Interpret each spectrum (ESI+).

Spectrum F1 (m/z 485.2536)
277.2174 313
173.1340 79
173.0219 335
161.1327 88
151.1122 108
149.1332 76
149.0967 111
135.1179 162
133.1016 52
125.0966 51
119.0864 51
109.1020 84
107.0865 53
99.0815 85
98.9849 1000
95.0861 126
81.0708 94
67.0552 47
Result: Fragments with one fitting formula: 173.1340 C13H17+, 161.1327 C12H17+, 149.1332 C11H17+, 135.1179 C10H15+, 133.1016 C10H13+, 119.0864 C9H11+, 109.1020 C8H13+, 107.0865 C8H11+, 99.0815 C6H11O+, 95.0861 C7H11+, 81.0708 C6H9+. Candidate ion formulas, none certain: C26H38NaO7+, score 0.13. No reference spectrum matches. Elutes at 19.4 min.

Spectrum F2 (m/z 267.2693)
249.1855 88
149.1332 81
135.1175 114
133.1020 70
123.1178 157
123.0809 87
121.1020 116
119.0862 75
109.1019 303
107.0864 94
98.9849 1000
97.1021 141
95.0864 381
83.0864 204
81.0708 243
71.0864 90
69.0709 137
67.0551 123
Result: Likely formula C18H34O ([M+H]+, ion C18H35O+). (p = 0.82). Elutes at 19.4 min.
Annotated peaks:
- m/z 135.1175 C10H15+
- m/z 123.1178 C9H15+
- m/z 121.1020 C9H13+
- m/z 109.1019 C8H13+
- m/z 107.0864 C8H11+
- m/z 97.1021 C7H13+
- m/z 95.0864 C7H11+
- m/z 83.0864 C6H11+
- m/z 81.0708 C6H9+
- m/z 71.0864 C5H11+
- m/z 69.0709 C5H9+
- m/z 67.0551 C5H7+

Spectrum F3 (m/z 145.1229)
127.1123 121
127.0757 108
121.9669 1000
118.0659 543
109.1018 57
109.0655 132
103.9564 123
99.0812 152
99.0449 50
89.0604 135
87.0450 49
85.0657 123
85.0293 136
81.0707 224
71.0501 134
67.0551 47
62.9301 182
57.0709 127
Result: Likely formula C8H16O2 ([M+H]+, ion C8H17O2+). Some main peaks are unassigned, so the spectrum may be mixed. Elutes at 19.4 min.

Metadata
Source: Mus musculus
Acquired on: Q-Exactive
Study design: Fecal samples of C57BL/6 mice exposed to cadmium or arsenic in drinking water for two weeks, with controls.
Run details: method: nanoLC Q-Exactive positive DDA; strain: C57BL/6; medium: drinking water; time: 2 weeks exposure; material: feces
Dataset: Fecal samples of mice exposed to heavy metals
